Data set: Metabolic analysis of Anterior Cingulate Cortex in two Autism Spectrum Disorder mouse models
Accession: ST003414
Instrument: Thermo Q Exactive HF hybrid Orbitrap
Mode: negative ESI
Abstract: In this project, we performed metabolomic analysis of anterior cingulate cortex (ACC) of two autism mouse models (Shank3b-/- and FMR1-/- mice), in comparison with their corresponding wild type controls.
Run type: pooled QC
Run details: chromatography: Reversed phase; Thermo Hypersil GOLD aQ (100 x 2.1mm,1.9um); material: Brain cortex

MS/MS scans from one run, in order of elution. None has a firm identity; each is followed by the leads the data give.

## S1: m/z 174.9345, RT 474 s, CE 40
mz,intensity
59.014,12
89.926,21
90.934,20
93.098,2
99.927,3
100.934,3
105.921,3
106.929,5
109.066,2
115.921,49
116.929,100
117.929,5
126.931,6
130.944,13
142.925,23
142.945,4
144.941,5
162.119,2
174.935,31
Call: Likely inorganic or metal-containing ion. The spectrum may be mixed.

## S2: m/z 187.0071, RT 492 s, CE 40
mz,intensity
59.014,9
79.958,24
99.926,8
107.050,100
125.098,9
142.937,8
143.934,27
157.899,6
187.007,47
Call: Tentatively p-Cresol sulfate, Cc1ccc(OS(=O)(=O)O)cc1 (C7H8O4S, [M-H]-). Likely class: Organic sulfuric acids and derivatives.
Annotated peaks: 59.014 C2H3O2- (C5H4O2S lost) | 107.050 C7H7O- (SO3 lost) | 187.007 C7H7O4S- (precursor)
Chance of each structure for C7H8O4S [M-H]-: 70% p-Cresol sulfate, Cc1ccc(OS(=O)(=O)O)cc1 | 5% o-cresol sulfate, Cc1ccccc1OS(=O)(=O)O | 25% other

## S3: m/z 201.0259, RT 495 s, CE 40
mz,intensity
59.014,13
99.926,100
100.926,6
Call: Likely inorganic or metal-containing ion. The spectrum may be mixed.

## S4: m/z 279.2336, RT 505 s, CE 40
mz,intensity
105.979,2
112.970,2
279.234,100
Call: Best ion formula, uncertain: C18H31O2-. A better scan would help confirm this.

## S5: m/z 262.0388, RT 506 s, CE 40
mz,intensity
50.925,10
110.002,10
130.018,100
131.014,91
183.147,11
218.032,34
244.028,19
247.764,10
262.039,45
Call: Likely metal adduct ion.

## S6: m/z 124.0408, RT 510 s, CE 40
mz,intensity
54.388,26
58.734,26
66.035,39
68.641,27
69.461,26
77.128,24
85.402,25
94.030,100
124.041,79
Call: C6H6NO2-; most likely C6H7NO2 as [M-H]-. No structure assigned.

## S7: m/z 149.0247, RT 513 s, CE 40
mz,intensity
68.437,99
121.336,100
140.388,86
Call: Ion formula C8H5O3-; adduct and structure open. A better scan would help confirm this. Some main peaks are unassigned, so the spectrum may be mixed.

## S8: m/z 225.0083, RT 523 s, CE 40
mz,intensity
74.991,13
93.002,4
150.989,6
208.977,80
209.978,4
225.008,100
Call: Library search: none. Ranked ion formulas (unconfirmed): C6H9O7S- (score 0.46, explains 90%).

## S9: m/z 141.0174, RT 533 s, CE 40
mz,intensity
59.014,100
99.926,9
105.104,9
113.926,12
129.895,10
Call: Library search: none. Formula: undetermined.

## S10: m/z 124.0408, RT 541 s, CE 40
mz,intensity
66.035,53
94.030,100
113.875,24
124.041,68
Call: C6H6NO2-; most likely C6H7NO2 as [M-H]-. No structure assigned.
Annotated peaks: 66.035 C4H4N- (C2H2O2 lost) | 94.030 C5H4NO- (CH2O lost) | 124.041 C6H6NO2- (precursor)
Chance of each structure for C6H7NO2 [M-H]-: 11% 5-(hydroxymethyl)-1H-pyrrole-2-carbaldehyde, O=Cc1ccc(CO)[nH]1 | 7% 2-hydroxy-1-(1H-pyrrol-2-yl)ethanone, O=C(CO)c1ccc[nH]1 (in silico) | 5% 6-(hydroxymethyl)pyridin-3-ol, OCc1ccc(O)cn1 | 77% other

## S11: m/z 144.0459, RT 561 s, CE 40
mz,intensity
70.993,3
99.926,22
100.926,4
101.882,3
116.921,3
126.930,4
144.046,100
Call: Best ion formula, uncertain: C9H6NO-. The spectrum may be mixed.

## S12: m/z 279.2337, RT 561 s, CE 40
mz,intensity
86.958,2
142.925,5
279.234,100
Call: Best ion formula, uncertain: C18H31O2-. A better scan would help confirm this.

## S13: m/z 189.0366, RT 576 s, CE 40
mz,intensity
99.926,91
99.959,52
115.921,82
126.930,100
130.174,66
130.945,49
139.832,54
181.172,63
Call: Likely inorganic or metal-containing ion.

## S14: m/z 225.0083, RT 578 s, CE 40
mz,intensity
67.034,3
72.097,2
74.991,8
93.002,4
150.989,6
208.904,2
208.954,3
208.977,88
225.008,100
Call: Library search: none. Ranked ion formulas (unconfirmed): C6H9O7S- (score 0.54, explains 72%). If right, neutral C6H10O7S, [M-H]-. If C6H9O7S-: fragment formulas: 208.977 C5H5O7S-, 150.989 C3H3O7-, 93.002 C2H5O2S-, 74.991 C2H3OS-.

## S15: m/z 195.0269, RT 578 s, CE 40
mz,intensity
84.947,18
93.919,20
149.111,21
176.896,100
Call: Likely inorganic or metal-containing ion. The spectrum may be mixed.
